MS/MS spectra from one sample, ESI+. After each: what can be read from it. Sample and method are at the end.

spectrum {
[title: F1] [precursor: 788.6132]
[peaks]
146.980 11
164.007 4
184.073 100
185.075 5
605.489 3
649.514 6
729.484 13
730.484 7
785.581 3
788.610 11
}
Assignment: Best ion formula, uncertain: C44H87NO8P+. This scan alone may not settle the call. (p = 0.76). RT 742 s.
Assigned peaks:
  649.514: C36H74O7P+
  788.610: C44H87NO8P+ precursor

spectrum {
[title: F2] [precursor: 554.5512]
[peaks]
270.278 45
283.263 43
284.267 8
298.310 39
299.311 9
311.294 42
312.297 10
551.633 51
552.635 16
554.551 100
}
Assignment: Composition C35H72NO3+; not identified further. (p = 0.96). RT 752 s.
Assigned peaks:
  270.278: C17H36NO+
  283.263: C18H35O2+
  298.310: C19H40NO+
  311.294: C20H39O2+
  554.551: C35H72NO3+ precursor

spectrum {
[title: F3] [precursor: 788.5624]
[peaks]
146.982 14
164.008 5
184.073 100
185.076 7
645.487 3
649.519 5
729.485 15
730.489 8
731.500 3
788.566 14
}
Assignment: Best ion formula, uncertain: C44H80NNaO7P+. Class: Glycerophospholipids. (p = 0.58). RT 738 s.
Assigned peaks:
  146.982: C2H5NaO4P+
  164.008: C2H8NNaO4P+
  729.485: C41H71NaO7P+ loss of C3H9N

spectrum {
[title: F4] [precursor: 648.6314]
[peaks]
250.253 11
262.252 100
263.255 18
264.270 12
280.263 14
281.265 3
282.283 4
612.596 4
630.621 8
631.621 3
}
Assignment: C42H82NO3+; most likely C42H81NO3 as [M+H]+. No structure assigned. This scan alone may not settle the call. (p = 0.92). RT 720 s.
Assigned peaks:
  250.253: C17H32N+
  262.252: C18H32N+
  280.263: C18H34NO+

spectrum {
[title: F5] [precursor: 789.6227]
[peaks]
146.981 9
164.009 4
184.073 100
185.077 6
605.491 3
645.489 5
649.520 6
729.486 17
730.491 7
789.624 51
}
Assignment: A weak lead: PC 36:1, C44H86NO8P, [M+H]+. The selected precursor is its M+1 isotope peak. (p = 0.55). RT 782 s.

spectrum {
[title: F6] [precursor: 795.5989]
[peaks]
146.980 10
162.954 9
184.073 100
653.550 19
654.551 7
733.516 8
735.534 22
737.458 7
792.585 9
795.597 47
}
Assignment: Probably SM 40:5;O3, C45H83N2O7P, as [M+H]+. (p = 0.86). RT 688 s.
Assigned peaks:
  162.954: C2N2O5P+
  735.534: C43H76O7P+ loss of C2H8N2
  795.597: C45H84N2O7P+ precursor

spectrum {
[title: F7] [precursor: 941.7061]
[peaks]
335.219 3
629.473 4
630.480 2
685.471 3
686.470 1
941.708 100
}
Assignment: C55H98NaO10+; most likely C55H98O10 as [M+Na]+. No structure assigned. Class: Glycerolipids. (p = 0.88). RT 739 s.
Assigned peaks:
  686.470: C39H67NaO8+•
  941.708: C55H98NaO10+ precursor

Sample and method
Source given for the study: food metagenome
Instrument: maXis
Study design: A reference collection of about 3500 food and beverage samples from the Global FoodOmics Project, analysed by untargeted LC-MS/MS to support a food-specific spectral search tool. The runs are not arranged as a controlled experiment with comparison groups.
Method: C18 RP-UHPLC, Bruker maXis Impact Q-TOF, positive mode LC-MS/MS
Material: food and beverage
Extract: ethanol
Data set: Global Foodomics dataset 3500
MassIVE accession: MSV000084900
